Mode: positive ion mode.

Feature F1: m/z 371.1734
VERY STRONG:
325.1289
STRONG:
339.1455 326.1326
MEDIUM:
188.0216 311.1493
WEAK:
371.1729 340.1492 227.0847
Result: Formula candidates: C19H23N4O4+ (score 0.40, explains 66%). Precursor loses CH4O to 339.1455. Retention time: 3.8 min.

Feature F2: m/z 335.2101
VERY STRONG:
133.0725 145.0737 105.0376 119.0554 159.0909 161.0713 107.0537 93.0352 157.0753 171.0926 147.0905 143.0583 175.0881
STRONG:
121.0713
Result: Not annotated. Retention time: 3.3 min.

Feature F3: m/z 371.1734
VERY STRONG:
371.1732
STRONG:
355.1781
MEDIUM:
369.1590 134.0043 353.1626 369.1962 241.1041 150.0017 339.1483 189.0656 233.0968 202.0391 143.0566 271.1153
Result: Precursor loses H2O to 353.1626. Retention time: 3.6 min.

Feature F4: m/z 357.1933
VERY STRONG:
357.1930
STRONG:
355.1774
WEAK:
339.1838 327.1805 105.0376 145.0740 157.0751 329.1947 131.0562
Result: Formula candidates: C19H25N4O3+ (score 0.67, explains 52%); C17H30N2O4P+ (score 0.20, explains 45%). The first would be C19H24N4O3 as [M+H]+. Retention time: 3.3 min.

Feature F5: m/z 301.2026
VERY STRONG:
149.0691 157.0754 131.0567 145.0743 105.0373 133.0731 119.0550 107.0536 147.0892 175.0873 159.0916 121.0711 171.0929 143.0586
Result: No annotation. Retention time: 3.7 min.

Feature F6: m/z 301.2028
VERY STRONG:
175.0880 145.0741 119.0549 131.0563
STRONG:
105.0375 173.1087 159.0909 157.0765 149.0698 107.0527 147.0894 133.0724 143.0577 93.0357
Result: By mass alone: 157.0765 C10H9N2+. Retention time: 3.8 min.

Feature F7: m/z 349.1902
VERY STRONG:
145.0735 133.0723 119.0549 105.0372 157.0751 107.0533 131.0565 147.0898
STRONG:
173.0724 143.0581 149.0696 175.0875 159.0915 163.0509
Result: Unassigned. Retention time: 3.7 min.

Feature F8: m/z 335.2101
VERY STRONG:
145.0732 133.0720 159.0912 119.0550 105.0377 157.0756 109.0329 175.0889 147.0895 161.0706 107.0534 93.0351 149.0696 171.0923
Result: By mass alone: 171.0923 C11H11N2+, 157.0756 C10H9N2+. Retention time: 3.4 min.

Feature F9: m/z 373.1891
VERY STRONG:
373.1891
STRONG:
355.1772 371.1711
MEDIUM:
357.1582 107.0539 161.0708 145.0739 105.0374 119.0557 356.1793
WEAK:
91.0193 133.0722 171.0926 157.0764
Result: Precursor loses H2O to 355.1772. By mass alone: 157.0764 C10H9N2+. Retention time: 3.3 min.

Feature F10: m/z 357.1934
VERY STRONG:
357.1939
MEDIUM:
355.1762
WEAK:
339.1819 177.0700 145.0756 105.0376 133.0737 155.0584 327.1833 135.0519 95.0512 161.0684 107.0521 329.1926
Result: Formula candidates: C19H25N4O3+ (score 0.23, explains 55%). Precursor loses H2O to 339.1819, CH2O to 327.1833. Retention time: 3.3 min.

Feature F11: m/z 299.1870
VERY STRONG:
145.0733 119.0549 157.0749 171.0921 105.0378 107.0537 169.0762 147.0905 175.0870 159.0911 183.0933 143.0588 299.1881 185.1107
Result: By mass alone: 171.0921 C11H11N2+. Retention time: 3.5 min.

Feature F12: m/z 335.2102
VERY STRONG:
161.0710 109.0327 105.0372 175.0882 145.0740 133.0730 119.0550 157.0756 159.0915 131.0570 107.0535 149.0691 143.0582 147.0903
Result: By mass alone: 157.0756 C10H9N2+. Retention time: 3.6 min.

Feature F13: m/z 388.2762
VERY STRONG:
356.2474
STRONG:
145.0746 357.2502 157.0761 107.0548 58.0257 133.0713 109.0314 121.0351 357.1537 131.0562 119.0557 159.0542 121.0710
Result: By mass alone: 157.0761 C10H9N2+. Retention time: 3.4 min.

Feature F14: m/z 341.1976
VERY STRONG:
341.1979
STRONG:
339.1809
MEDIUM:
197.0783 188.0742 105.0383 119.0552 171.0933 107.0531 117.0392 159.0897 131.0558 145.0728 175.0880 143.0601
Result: By mass alone: 143.0601 C9H7N2+. Retention time: 3.7 min.

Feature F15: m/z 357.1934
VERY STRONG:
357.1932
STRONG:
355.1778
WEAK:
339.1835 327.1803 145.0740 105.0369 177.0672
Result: Formula candidates: C17H30N2O4P+ (score 0.28, explains 56%); C19H25N4O3+ (score 0.13, explains 46%). Retention time: 3.3 min.

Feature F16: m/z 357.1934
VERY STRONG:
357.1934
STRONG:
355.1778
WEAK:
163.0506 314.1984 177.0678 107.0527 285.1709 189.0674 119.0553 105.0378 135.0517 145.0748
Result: Formula candidates: C17H30N2O4P+ (score 0.16, explains 52%); C19H25N4O3+ (score 0.10, explains 45%). Retention time: 3.8 min.

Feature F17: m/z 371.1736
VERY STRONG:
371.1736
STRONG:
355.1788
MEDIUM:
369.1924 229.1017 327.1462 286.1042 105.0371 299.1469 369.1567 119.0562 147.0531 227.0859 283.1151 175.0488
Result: Unknown. Retention time: 3.7 min.

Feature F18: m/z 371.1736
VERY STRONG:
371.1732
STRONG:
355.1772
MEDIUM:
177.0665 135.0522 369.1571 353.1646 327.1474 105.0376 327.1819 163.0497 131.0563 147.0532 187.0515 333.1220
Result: Formula candidates: C17H28N2O5P+ (score 0.11, explains 59%). Precursor loses CO2 to 327.1819. Retention time: 3.4 min.

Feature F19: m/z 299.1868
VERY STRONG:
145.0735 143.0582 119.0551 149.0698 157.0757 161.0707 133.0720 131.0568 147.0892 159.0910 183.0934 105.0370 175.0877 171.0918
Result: By mass alone: 171.0918 C11H11N2+, 157.0757 C10H9N2+. Retention time: 3.3 min.

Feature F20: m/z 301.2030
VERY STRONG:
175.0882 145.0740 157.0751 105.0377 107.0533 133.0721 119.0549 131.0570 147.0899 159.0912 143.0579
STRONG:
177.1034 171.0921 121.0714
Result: By mass alone: 171.0921 C11H11N2+. Retention time: 3.6 min.

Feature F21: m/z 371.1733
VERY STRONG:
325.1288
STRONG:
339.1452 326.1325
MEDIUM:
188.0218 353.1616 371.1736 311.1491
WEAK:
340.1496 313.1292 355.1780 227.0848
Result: Formula candidates: C19H23N4O4+ (score 0.44, explains 65%). Retention time: 3.8 min.

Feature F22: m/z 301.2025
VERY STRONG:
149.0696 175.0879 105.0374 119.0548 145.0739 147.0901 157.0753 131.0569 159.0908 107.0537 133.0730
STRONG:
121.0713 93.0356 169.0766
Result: By mass alone: 169.0766 C11H9N2+. Retention time: 3.7 min.

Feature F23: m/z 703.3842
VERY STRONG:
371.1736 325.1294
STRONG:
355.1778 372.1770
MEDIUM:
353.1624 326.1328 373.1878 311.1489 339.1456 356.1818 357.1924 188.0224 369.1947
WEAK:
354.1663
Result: Formula candidates: C34H59N2O11S+ (score 0.19, explains 100%). Retention time: 3.8 min.

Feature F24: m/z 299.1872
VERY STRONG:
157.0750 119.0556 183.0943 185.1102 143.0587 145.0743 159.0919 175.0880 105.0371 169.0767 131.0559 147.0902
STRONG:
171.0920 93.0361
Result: By mass alone: 171.0920 C11H11N2+, 169.0767 C11H9N2+. Retention time: 3.4 min.

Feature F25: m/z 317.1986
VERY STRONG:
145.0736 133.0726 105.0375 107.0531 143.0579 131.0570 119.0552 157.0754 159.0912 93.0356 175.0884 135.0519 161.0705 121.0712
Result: By mass alone: 157.0754 C10H9N2+. Retention time: 3.5 min.

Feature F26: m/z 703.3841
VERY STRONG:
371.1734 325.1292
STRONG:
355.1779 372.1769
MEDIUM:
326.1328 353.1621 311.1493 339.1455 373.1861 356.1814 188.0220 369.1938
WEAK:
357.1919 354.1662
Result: Formula candidates: C34H59N2O11S+ (score 0.19, explains 100%). Retention time: 3.8 min.

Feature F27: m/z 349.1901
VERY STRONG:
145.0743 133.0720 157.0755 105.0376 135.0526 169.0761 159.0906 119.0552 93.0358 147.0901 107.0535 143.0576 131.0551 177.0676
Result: By mass alone: 157.0755 C10H9N2+. Retention time: 3.4 min.

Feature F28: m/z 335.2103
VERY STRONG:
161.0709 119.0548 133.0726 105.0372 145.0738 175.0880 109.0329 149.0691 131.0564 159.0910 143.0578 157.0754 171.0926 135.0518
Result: By mass alone: 157.0754 C10H9N2+. Retention time: 3.6 min.

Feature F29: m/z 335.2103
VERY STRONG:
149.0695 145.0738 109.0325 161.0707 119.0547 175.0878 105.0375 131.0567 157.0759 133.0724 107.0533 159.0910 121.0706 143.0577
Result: By mass alone: 157.0759 C10H9N2+. Retention time: 3.6 min.

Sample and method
Species: Sarcophyton glaucum
Acquired on: maXis
Latitude and longitude as deposited: 7.08 N, 134.26 E
Genotype: clade D
Method: C18 reverse phase, ESI positive, maXis
Extract: dichloromethane-methanol (1:1)
Material: soft coral tissue, dried
Project: Sarcophyton coral samples from Palau
